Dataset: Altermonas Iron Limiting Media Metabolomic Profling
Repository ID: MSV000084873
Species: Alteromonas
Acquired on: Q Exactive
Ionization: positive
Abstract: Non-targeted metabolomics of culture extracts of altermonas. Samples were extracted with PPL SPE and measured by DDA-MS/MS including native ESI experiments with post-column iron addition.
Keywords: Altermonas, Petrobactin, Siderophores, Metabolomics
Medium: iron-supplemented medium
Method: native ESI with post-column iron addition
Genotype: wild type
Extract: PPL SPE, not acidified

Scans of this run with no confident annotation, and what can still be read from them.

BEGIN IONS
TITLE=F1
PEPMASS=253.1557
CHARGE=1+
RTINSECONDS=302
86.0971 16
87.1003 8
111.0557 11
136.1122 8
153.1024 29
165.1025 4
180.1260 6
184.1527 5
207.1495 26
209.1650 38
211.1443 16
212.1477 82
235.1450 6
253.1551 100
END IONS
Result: Neutral losses: C2H2O to 211.1443, CO2 to 209.1650, CH2O2 to 207.1495. Small ions: 153.1024 C8H13N2O+, 136.1122 C9H14N+, 111.0557 C5H7N2O+, 86.0971 C5H12N+. Commonly read as 86.0971 (leucine or isoleucine immonium), though other structures fit. No confident formula. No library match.

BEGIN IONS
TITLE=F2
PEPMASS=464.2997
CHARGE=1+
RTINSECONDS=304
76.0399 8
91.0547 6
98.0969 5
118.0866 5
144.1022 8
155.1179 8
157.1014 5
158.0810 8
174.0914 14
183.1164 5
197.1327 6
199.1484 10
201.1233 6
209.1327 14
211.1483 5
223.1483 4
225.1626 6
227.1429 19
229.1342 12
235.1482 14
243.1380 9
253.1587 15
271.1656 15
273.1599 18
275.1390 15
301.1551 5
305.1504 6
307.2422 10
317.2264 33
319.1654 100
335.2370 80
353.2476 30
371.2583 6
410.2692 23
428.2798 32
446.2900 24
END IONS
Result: Tentative composition C26H42NO6+.
Fragment ions: 76.0399: C2H6NO2+; 91.0547: C7H7+; 98.0969: C6H12N+; 118.0866: C5H12NO2+; 144.1022: C7H14NO2+; 157.1014: C12H13+; 158.0810: C7H12NO3+; 174.0914: C11H12NO+; 183.1164: C14H15+; 197.1327: C15H17+; 199.1484: C15H19+; 209.1327: C16H17+; 211.1483: C16H19+; 223.1483: C17H19+; 227.1429: C16H19O+; 235.1482: C18H19+; 243.1380: C16H19O2+; 253.1587: C18H21O+; 307.2422: C23H31+ (loss of C3H11NO6); 317.2264: C24H29+ (loss of C2H13NO6); 335.2370: C24H31O+ (loss of C2H11NO5); 353.2476: C24H33O2+ (loss of C2H9NO4); 371.2583: C24H35O3+ (loss of C2H7NO3); 410.2692: C26H36NO3+ (loss of 3 H2O); 428.2798: C26H38NO4+ (loss of 2 H2O); 446.2900: C26H40NO5+ (loss of H2O)

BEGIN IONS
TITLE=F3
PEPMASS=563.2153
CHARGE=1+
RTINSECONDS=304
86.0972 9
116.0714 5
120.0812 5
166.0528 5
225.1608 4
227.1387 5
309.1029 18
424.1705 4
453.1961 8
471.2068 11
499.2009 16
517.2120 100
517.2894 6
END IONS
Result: Neutral losses: CH2O2 + H2O to 499.2009. Small ions: 86.0972 C5H12N+. No confident formula. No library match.

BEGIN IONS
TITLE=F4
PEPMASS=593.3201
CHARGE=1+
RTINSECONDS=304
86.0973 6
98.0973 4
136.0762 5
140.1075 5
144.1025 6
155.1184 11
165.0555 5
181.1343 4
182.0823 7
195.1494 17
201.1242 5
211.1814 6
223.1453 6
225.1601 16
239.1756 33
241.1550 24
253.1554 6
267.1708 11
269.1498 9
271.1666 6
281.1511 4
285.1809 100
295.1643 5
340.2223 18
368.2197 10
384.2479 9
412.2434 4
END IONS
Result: Tentative composition C29H45N4O9+. A better scan would help confirm this.
Fragment ions: 86.0973: C5H12N+; 98.0973: C6H12N+; 136.0762: C8H10NO+; 140.1075: C8H14NO+; 144.1025: C7H14NO2+; 155.1184: C8H15N2O+; 165.0555: C9H9O3+; 181.1343: C10H17N2O+; 195.1494: C11H19N2O+; 201.1242: C9H17N2O3+; 211.1814: C12H23N2O+; 223.1453: C12H19N2O2+; 225.1601: C12H21N2O2+; 239.1756: C13H23N2O2+; 241.1550: C12H21N2O3+; 253.1554: C13H21N2O3+; 267.1708: C14H23N2O3+; 269.1498: C13H21N2O4+; 271.1666: C13H23N2O4+; 281.1511: C14H21N2O4+; 285.1809: C14H25N2O4+; 295.1643: C15H23N2O4+; 340.2223: C17H30N3O4+; 384.2479: C19H34N3O5+; 412.2434: C20H34N3O6+ (loss of C9H11NO3)

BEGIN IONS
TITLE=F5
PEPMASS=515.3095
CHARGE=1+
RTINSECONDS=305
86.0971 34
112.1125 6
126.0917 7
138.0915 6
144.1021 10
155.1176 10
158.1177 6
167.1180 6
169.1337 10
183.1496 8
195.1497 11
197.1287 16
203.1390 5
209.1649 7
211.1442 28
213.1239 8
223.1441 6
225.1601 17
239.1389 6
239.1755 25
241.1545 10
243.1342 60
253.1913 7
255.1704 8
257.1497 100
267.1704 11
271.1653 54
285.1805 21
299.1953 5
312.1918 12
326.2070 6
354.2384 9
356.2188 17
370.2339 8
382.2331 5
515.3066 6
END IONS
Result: Small ions: 169.1337 C9H17N2O+, 167.1180 C9H15N2O+, 158.1177 C8H16NO2+, 144.1021 C7H14NO2+, 138.0915 C8H12NO+, 126.0917 C7H12NO+, 112.1125 C7H14N+, 86.0971 C5H12N+. Commonly read as 86.0971 (leucine or isoleucine immonium), though other structures fit. No confident formula. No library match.

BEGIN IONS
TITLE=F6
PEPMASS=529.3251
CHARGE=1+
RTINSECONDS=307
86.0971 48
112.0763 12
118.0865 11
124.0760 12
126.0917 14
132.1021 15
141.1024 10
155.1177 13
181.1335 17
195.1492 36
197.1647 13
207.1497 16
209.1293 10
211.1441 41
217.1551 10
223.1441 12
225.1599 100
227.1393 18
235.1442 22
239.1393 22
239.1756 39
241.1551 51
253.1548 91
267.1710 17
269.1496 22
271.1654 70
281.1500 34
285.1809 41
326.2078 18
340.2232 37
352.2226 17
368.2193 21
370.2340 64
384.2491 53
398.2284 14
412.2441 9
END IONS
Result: Small ions: 141.1024 C7H13N2O+, 132.1021 C6H14NO2+, 126.0917 C7H12NO+, 124.0760 C7H10NO+, 118.0865 C5H12NO2+, 112.0763 C6H10NO+, 86.0971 C5H12N+. Commonly read as 86.0971 (leucine or isoleucine immonium), though other structures fit. No confident formula. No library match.

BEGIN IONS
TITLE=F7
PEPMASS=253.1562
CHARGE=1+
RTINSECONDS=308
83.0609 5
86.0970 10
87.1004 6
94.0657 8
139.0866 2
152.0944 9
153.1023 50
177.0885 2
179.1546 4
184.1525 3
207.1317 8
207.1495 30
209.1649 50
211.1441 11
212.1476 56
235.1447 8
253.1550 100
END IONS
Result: Neutral losses: H2O to 235.1447, CH2O2 to 207.1495. Small ions: 153.1023 C8H13N2O+, 94.0657 C6H8N+, 86.0970 C5H12N+, 83.0609 C4H7N2+. Commonly read as 86.0970 (leucine or isoleucine immonium), though other structures fit. No confident formula. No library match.

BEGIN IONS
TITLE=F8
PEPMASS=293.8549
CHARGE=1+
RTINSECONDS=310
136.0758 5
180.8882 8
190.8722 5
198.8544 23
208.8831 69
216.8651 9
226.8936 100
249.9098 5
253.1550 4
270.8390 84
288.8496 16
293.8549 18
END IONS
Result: Likely inorganic or metal-containing ion.

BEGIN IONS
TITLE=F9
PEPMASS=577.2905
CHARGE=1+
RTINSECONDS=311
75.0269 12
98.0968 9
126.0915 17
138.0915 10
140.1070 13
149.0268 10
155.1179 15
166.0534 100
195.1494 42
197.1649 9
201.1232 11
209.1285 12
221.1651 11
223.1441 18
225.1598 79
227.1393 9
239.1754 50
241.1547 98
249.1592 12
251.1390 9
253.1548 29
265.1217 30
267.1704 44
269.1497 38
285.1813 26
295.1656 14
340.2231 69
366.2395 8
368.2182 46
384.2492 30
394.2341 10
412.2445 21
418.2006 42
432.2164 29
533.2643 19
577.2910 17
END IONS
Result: Small ions: 138.0915 C8H12NO+, 126.0915 C7H12NO+, 98.0968 C6H12N+. Formula candidates: C33H41N2O7+ (score 0.10, explains 100%). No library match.

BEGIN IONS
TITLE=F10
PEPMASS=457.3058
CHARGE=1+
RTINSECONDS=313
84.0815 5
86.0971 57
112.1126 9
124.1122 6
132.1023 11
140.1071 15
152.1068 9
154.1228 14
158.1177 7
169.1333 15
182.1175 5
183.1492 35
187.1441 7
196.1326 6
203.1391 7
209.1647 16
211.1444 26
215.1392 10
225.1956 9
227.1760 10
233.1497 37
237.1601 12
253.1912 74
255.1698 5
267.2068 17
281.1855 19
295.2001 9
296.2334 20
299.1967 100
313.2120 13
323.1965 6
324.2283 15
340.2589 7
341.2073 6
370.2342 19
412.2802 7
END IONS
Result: Formula candidates: C27H41N2O4+ (score 0.50, explains 95%). The first would be C27H40N2O4 as [M+H]+. Under C27H41N2O4+: fragments: 323.1965 C17H27N2O4+, 313.2120 C16H29N2O4+, 299.1967 C15H27N2O4+, 281.1855 C15H25N2O3+, 267.2068 C15H27N2O2+, 255.1698 C13H23N2O3+, 253.1912 C14H25N2O2+, 237.1601 C13H21N2O2+, 233.1497 C10H21N2O4+, 227.1760 C12H23N2O2+, 225.1956 C13H25N2O+, 215.1392 C10H19N2O3+, 211.1444 C11H19N2O2+, 209.1647 C12H21N2O+, 203.1391 C9H19N2O3+, 196.1326 C11H18NO2+, 187.1441 C9H19N2O2+, 183.1492 C10H19N2O+, 182.1175 C10H16NO2+, 169.1333 C9H17N2O+, 158.1177 C8H16NO2+, 154.1228 C9H16NO+, 152.1068 C9H14NO+, 140.1071 C8H14NO+, 132.1023 C6H14NO2+, 124.1122 C8H14N+, 112.1126 C7H14N+, 86.0971 C5H12N+, 84.0815 C5H10N+. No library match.

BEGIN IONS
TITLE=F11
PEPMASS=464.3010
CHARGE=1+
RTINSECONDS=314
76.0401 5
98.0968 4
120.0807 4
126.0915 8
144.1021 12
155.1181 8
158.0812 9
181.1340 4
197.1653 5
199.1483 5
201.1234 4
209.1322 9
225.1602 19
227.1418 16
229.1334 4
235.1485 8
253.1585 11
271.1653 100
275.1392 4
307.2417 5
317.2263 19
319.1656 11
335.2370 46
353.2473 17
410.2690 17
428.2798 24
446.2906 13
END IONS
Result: The ion is C26H42NO6+.
Fragment ions: 76.0401: C2H6NO2+; 98.0968: C6H12N+; 120.0807: C8H10N+; 126.0915: C7H12NO+; 144.1021: C7H14NO2+; 158.0812: C7H12NO3+; 199.1483: C15H19+; 209.1322: C16H17+; 235.1485: C18H19+; 253.1585: C18H21O+; 307.2417: C23H31+ (loss of C3H11NO6); 317.2263: C24H29+ (loss of C2H13NO6); 335.2370: C24H31O+ (loss of C2H11NO5); 353.2473: C24H33O2+ (loss of C2H9NO4); 410.2690: C26H36NO3+ (loss of 3 H2O); 428.2798: C26H38NO4+ (loss of 2 H2O); 446.2906: C26H40NO5+ (loss of H2O)

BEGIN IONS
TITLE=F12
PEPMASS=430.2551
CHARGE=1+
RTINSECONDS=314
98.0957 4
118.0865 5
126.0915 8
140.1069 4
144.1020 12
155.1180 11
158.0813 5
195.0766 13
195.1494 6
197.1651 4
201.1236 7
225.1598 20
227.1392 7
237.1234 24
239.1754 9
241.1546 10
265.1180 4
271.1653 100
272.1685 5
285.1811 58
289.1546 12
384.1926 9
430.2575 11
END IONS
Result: Likely formula C20H35N3O7 ([M+H]+, ion C20H36N3O7+). Class: Carboxylic acids and derivatives.
Fragment ions: 98.0957: C6H12N+; 118.0865: C5H12NO2+; 126.0915: C7H12NO+; 140.1069: C8H14NO+; 144.1020: C7H14NO2+; 155.1180: C8H15N2O+; 158.0813: C7H12NO3+; 195.0766: C9H11N2O3+; 195.1494: C11H19N2O+; 197.1651: C11H21N2O+; 201.1236: C9H17N2O3+; 225.1598: C12H21N2O2+; 227.1392: C11H19N2O3+; 237.1234: C12H17N2O3+ (loss of C8H19NO4); 239.1754: C13H23N2O2+ (loss of C7H13NO5); 241.1546: C12H21N2O3+ (loss of C8H15NO4); 271.1653: C13H23N2O4+ (loss of C7H13NO3); 285.1811: C14H25N2O4+ (loss of C6H11NO3); 430.2575: C20H36N3O7+ (precursor)

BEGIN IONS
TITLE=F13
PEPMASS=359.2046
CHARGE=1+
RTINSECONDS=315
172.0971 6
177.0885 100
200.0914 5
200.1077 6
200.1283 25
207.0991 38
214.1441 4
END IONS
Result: Tentative composition C14H27N6O5+. Another ion of the same compound would help confirm this.
Fragment ions: 172.0971: C8H14NO3+ (loss of C6H13N5O2); 177.0885: C7H9N6+ (loss of C7H18O5); 200.0914: C9H14NO4+ (loss of C5H13N5O); 200.1283: C10H18NO3+ (loss of C4H9N5O2); 214.1441: C11H20NO3+ (loss of C3H7N5O2)

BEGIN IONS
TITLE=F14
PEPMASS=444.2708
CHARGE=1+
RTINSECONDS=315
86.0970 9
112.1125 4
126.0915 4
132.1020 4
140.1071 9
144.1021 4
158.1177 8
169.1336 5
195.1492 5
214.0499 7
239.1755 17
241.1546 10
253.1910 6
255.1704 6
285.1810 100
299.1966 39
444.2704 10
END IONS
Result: Likely formula C21H37N3O7 ([M+H]+, ion C21H38N3O7+).
Fragment ions: 86.0970: C5H12N+; 112.1125: C7H14N+; 126.0915: C7H12NO+; 132.1020: C6H14NO2+; 140.1071: C8H14NO+; 144.1021: C7H14NO2+; 158.1177: C8H16NO2+; 169.1336: C9H17N2O+; 195.1492: C11H19N2O+; 214.0499: C12H8NO3+; 239.1755: C13H23N2O2+; 241.1546: C12H21N2O3+; 253.1910: C14H25N2O2+ (loss of C7H13NO5); 255.1704: C13H23N2O3+ (loss of C8H15NO4); 285.1810: C14H25N2O4+ (loss of C7H13NO3); 299.1966: C15H27N2O4+ (loss of C6H11NO3); 444.2704: C21H38N3O7+ (precursor)

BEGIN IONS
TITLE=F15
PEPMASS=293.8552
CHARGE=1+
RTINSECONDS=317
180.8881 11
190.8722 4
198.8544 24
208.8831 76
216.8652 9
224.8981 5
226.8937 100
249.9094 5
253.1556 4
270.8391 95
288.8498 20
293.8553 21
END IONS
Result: Likely inorganic or metal-containing ion.

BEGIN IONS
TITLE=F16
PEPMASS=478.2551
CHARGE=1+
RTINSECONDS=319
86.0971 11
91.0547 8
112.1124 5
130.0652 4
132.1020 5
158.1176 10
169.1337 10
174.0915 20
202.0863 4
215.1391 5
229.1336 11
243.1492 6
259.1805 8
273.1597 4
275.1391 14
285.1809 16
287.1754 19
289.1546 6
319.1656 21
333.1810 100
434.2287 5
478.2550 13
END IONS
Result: Tentative composition C24H36N3O7+.
Fragment ions: 86.0971: C5H12N+; 91.0547: C7H7+; 112.1124: C7H14N+; 130.0652: C9H8N+; 132.1020: C6H14NO2+; 158.1176: C8H16NO2+; 169.1337: C9H17N2O+; 174.0915: C11H12NO+; 202.0863: C12H12NO2+; 215.1391: C10H19N2O3+; 229.1336: C14H17N2O+; 243.1492: C15H19N2O+; 259.1805: C16H23N2O+; 273.1597: C16H21N2O2+; 275.1391: C15H19N2O3+; 285.1809: C14H25N2O4+ (loss of C10H11NO3); 287.1754: C17H23N2O2+ (loss of C7H13NO5); 289.1546: C16H21N2O3+ (loss of C8H15NO4); 319.1656: C17H23N2O4+ (loss of C7H13NO3); 333.1810: C18H25N2O4+ (loss of C6H11NO3); 434.2287: C22H32N3O6+ (loss of C2H4O); 478.2550: C24H36N3O7+ (precursor)
